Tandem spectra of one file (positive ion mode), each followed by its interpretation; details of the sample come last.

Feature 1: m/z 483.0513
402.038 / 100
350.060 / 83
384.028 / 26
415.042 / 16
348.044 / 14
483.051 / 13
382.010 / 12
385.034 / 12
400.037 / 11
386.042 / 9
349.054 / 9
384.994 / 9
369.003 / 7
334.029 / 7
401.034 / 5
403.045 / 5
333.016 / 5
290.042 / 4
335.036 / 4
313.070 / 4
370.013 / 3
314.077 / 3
Formula candidates: C19H19N2O9S2+, score 0.29. Retention time: 8.9 min.

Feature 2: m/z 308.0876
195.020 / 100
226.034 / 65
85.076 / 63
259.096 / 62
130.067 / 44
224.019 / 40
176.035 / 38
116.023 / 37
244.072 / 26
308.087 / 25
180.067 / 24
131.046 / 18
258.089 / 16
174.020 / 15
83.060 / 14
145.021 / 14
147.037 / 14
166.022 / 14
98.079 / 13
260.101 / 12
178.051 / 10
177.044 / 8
Neutral losses: CH2O2 + H2O to 244.072. Small ions: 85.076 C4H9N2+, 83.060 C4H7N2+. Retention time: 8.6 min.

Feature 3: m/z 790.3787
105.070 / 100 C8H9+
387.180 / 69 C22H27O6+
121.064 / 42 C8H9O+
404.206 / 27 C22H30NO6+
409.161 / 22 C24H25O6+
388.183 / 15
267.123 / 15 C14H19O5+
147.065 / 13 C6H11O4+
129.054 / 11 C6H9O3+
106.073 / 8
405.210 / 5
122.068 / 4
111.044 / 3
69.033 / 3
Likely formula C22H26O6 ([2M+NH4]+, ion C44H56NO12+). Another ion of the same compound would help confirm this. Confidence 0.71. Retention time: 9.1 min.

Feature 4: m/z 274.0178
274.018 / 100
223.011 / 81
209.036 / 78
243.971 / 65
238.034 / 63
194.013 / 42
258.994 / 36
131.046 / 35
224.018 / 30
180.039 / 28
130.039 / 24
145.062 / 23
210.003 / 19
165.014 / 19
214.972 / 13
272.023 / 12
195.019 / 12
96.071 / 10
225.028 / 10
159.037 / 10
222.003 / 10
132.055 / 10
No confident match or formula. Retention time: 6.7 min.

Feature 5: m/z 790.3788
105.070 / 100 C8H9+
387.180 / 69 C22H27O6+
121.064 / 43 C8H9O+
404.206 / 27 C22H30NO6+
409.161 / 25 C24H25O6+
267.123 / 15 C14H19O5+
388.183 / 14
147.065 / 13 C6H11O4+
129.054 / 10 C6H9O3+
106.073 / 8
405.210 / 5
111.044 / 3
Likely formula C22H26O6 ([2M+NH4]+, ion C44H56NO12+). Another ion of the same compound would help confirm this. Confidence 0.76. Retention time: 9.1 min.

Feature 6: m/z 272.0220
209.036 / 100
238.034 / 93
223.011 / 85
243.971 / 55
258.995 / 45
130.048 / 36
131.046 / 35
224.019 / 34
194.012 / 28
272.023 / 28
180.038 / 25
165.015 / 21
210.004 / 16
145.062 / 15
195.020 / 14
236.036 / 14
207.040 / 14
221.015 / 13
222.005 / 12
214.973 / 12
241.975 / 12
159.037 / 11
Neutral losses: H2S to 238.034, CH4S to 224.019. Retention time: 6.9 min.

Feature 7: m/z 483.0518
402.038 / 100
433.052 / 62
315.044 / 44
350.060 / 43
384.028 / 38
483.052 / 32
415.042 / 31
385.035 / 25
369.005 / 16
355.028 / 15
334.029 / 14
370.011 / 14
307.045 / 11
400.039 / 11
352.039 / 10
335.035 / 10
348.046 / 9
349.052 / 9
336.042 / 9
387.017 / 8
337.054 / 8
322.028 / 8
Formula candidates: C19H19N2O9S2+, score 0.09. Retention time: 7.0 min.

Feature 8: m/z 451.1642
451.164 / 100 C19H33O8P2+ precursor
175.015 / 89 C6H8O4P+
331.131 / 36
165.031 / 28 C5H10O4P+
117.010 / 28
83.049 / 26 C5H7O+
395.102 / 20 C15H25O8P2+
147.020 / 17 C5H8O3P+
275.068 / 16
181.026 / 16 C5H10O5P+
231.078 / 15 C10H16O4P+
387.193 / 13
227.047 / 11
433.154 / 11 C19H31O7P2+
135.021 / 10 C4H8O3P+
377.092 / 8
147.117 / 8 C11H15+
313.120 / 6 C15H22O5P+
332.135 / 6
176.019 / 6
321.029 / 6 C11H15O7P2+
101.060 / 5 C5H9O2+
Tentative composition C19H33O8P2+. Confidence 0.61. Retention time: 8.7 min.

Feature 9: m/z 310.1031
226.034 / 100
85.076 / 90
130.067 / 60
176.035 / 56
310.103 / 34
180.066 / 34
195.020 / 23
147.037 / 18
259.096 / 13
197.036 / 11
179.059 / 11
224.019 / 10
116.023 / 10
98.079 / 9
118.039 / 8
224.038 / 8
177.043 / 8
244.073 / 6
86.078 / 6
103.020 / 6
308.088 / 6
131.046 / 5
Small ions: 118.039 C6H4N3+, 85.076 C4H9N2+. Retention time: 8.6 min.

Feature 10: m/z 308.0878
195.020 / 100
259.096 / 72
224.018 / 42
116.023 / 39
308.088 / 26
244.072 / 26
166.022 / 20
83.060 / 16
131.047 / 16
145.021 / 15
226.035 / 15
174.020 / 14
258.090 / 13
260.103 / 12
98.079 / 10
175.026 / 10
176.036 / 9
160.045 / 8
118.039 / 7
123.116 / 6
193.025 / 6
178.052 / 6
Neutral losses: CH2O2 + H2O to 244.072. Small ions: 123.116 C9H15+, 118.039 C6H4N3+, 83.060 C4H7N2+. Retention time: 8.4 min.

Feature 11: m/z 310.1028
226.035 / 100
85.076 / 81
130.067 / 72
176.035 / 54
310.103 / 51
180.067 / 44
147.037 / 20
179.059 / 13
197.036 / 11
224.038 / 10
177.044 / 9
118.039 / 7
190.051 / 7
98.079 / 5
Small ions: 118.039 C6H4N3+, 85.076 C4H9N2+. Retention time: 4.8 min.

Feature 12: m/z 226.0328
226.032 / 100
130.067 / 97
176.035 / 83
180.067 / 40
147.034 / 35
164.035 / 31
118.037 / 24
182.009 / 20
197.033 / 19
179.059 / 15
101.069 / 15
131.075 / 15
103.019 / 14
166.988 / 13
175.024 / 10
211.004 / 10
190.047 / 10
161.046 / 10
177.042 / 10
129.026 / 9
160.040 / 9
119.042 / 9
Likely calcium adduct ion: CaC9H13NOCl+. Confidence 0.59. Retention time: 5.1 min.

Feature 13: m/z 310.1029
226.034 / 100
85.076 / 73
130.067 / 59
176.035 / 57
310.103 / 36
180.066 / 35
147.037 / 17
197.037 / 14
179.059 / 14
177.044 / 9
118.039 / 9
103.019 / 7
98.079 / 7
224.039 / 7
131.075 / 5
Small ions: 118.039 C6H4N3+, 85.076 C4H9N2+. Retention time: 4.8 min.

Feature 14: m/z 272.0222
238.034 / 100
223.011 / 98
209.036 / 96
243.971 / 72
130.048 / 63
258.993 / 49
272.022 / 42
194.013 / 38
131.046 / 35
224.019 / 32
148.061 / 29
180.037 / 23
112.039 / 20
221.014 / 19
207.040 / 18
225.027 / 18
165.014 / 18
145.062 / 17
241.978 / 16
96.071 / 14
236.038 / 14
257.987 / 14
Neutral losses: H2S to 238.034, CH4S to 224.019. Small ions: 112.039 C5H6NO2+. Retention time: 7.0 min.

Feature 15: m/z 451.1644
175.015 / 100 C6H8O4P+
395.102 / 83 C15H25O8P2+
451.164 / 52 C19H33O8P2+ precursor
165.031 / 42 C5H10O4P+
83.049 / 38 C5H7O+
117.010 / 29
331.130 / 25
135.020 / 17 C4H8O3P+
147.020 / 17 C5H8O3P+
275.068 / 15
227.047 / 14
396.105 / 13
181.026 / 10 C5H10O5P+
231.078 / 9
313.119 / 9 C15H22O5P+
377.091 / 8 C15H23O7P2+
82.990 / 8 H4O3P+
147.117 / 7 C11H15+
176.019 / 6
387.195 / 6
339.041 / 5
433.153 / 5 C19H31O7P2+
Tentative composition C19H33O8P2+. Confidence 0.61. Retention time: 8.3 min.

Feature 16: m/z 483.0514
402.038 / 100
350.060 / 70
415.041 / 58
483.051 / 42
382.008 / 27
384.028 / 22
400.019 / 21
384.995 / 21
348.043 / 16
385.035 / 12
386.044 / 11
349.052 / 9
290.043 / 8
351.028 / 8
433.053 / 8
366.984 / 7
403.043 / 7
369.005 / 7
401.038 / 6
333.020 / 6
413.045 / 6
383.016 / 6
Formula candidates: C19H19N2O9S2+, score 0.10. Retention time: 9.1 min.

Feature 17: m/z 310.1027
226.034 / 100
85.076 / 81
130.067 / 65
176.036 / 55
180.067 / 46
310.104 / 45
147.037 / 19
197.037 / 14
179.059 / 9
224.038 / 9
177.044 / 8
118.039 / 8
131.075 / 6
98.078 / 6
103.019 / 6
Small ions: 118.039 C6H4N3+, 85.076 C4H9N2+. Retention time: 4.8 min.

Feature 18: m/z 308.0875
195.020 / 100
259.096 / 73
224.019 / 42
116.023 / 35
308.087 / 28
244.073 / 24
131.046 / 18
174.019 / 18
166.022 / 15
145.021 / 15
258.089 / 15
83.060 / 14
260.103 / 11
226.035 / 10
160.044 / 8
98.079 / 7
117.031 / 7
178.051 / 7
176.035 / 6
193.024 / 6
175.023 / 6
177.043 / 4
Neutral losses: CH2O2 + H2O to 244.073. Small ions: 83.060 C4H7N2+. Retention time: 8.4 min.

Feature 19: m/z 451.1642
451.164 / 100 C19H33O8P2+ precursor
175.015 / 96 C6H8O4P+
331.130 / 37
83.049 / 32 C5H7O+
165.031 / 31 C5H10O4P+
117.010 / 31
395.102 / 19 C15H25O8P2+
147.020 / 18 C5H8O3P+
181.025 / 16 C5H10O5P+
275.068 / 14
387.193 / 13
231.078 / 12 C10H16O4P+
135.020 / 11 C4H8O3P+
227.047 / 9
377.092 / 8 C15H23O7P2+
433.153 / 7 C19H31O7P2+
147.117 / 7 C11H15+
313.119 / 6 C15H22O5P+
101.060 / 6 C5H9O2+
82.989 / 6 H4O3P+
176.019 / 6
332.133 / 5
Tentative composition C19H33O8P2+. Confidence 0.61. Retention time: 8.6 min.

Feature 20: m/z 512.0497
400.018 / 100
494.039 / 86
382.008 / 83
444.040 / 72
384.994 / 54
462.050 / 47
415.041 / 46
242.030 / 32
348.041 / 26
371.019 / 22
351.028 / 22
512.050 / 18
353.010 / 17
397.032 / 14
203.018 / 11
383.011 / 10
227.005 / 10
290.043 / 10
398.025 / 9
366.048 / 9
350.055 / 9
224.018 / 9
Neutral losses: H2O to 494.039. Formula candidates: C25H16NNaO8P+, score 0.20. Retention time: 8.7 min.

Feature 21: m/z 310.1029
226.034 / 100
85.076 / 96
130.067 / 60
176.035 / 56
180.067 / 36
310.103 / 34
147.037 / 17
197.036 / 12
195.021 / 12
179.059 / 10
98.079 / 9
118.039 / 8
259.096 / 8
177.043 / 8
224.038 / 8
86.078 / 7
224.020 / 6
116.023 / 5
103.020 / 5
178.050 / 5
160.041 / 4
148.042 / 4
Small ions: 118.039 C6H4N3+, 85.076 C4H9N2+. Retention time: 8.6 min.

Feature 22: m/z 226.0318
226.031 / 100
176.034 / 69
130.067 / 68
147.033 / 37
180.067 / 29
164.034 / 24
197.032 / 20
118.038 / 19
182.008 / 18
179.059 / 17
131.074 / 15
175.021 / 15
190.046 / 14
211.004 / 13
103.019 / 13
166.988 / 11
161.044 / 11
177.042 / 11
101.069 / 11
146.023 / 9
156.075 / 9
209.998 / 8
Likely calcium adduct ion: CaC9H13NOCl+. Confidence 0.59. Retention time: 5.1 min.

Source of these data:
Source: Burkholderia cenocepacia
Instrument: impact II
Run details: medium: M9 minimal medium; strain: K56-2; method: positive mode, impact II; genotype: hmgA mutant (pyomelanin-producing); extract: ethyl acetate
Study: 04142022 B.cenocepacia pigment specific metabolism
